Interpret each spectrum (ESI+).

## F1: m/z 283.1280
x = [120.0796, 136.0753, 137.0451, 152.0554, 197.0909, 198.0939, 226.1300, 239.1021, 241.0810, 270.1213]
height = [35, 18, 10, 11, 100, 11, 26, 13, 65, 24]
label = ["C8H10N+", "C8H10NO+", "", "", "C9H13N2O3+", "", "C11H18N2O3+•", "C11H15N2O4+", "C10H13N2O5+", ""]
Interpretation: Ion C13H19N2O5+, likely [M+H]+ of C13H18N2O5; structure open. Estimated probability 0.71. Retention time: 0.5 min.

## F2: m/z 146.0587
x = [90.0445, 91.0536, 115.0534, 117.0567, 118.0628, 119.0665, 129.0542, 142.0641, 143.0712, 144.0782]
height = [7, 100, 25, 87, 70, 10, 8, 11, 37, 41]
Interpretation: The ion is C9H8NO+. Retention time: 1.0 min.

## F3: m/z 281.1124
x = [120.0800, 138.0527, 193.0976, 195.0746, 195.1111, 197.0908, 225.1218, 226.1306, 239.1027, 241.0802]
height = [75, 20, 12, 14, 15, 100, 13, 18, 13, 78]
label = ["C8H10N+", "", "", "C9H11N2O3+", "C10H15N2O2+", "C9H13N2O3+", "C11H17N2O3+", "", "", "C10H13N2O5+"]
Interpretation: Ion C13H17N2O5+, likely [M+H]+ of C13H16N2O5; structure open. Estimated probability 0.79. Retention time: 0.5 min.
Possible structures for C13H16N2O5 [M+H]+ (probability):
- H-phe-asp-oh, NC(Cc1ccccc1)C(=O)NC(CC(=O)O)C(=O)O: 44%
- Asp-Phe, NC(CC(=O)O)C(=O)NC(Cc1ccccc1)C(=O)O: 4%
- something else: 52%

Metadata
Source given for the study: food metagenome
Acquired on: maXis
Study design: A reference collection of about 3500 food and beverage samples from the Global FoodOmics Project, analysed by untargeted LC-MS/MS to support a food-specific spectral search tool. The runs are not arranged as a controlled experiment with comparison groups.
This injection: extract: ethanol; material: food and beverage; method: C18 RP-UHPLC, Bruker maXis Impact Q-TOF, positive mode LC-MS/MS
Project: Global Foodomics dataset 3500
Accession: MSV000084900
